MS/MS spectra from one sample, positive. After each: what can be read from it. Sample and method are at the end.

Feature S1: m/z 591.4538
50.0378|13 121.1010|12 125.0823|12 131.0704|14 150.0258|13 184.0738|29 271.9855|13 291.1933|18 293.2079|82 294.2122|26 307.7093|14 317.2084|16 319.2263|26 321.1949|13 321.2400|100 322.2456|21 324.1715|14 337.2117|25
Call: Low-mass fragments fit 131.0704 C6H11O3+, 125.0823 C5H9N4+, 121.1010 C9H13+. Eluted at 7.2 min.

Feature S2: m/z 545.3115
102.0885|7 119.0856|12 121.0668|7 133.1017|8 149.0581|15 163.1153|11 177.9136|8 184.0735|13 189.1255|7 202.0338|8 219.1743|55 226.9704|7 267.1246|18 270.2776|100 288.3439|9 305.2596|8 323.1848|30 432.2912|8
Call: Low-mass fragments fit 133.1017 C10H13+, 119.0856 C9H11+. Eluted at 8.6 min.

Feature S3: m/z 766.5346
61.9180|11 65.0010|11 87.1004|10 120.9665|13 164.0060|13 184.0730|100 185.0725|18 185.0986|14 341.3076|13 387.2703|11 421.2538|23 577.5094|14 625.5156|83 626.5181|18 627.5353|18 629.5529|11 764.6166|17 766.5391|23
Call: Best ion formula, uncertain: C43H77NO8P+. Eluted at 8.8 min.

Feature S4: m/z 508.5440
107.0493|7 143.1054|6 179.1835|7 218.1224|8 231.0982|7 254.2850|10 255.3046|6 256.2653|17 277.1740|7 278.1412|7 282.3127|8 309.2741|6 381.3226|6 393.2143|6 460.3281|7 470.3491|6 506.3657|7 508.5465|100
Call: Best ion formula, uncertain: C34H70NO+. A better scan would help confirm this. Eluted at 9.0 min.

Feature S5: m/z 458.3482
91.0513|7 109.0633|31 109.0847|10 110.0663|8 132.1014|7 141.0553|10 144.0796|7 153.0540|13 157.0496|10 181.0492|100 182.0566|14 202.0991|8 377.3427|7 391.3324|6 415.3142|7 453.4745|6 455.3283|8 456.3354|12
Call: Best ion formula, uncertain: C26H44N5O2+. Eluted at 9.7 min.

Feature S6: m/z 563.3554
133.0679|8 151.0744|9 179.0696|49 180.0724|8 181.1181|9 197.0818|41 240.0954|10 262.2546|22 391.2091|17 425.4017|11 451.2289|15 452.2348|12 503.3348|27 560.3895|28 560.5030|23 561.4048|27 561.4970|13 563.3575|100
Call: Best ion formula, uncertain: C30H52NaO8+. Eluted at 9.8 min.

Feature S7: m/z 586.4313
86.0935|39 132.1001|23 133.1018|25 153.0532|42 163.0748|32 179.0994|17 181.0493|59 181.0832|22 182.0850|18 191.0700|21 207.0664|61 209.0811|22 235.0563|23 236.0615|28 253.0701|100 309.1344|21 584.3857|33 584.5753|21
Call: Low-mass fragments fit 133.1018 C10H13+. Eluted at 9.9 min.

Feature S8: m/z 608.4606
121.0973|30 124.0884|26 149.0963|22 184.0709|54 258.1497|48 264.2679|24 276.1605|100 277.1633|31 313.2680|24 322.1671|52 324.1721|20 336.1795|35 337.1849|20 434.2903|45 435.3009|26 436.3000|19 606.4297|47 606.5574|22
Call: Low-mass fragments fit 149.0963 C10H13O+, 121.0973 C4H13N2O2+. Eluted at 10.2 min.

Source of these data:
Study organism: Homo sapiens
Instrument: maXis
Food sample: FF6
Material: fermented food
Title: CF Sputum vs. Food
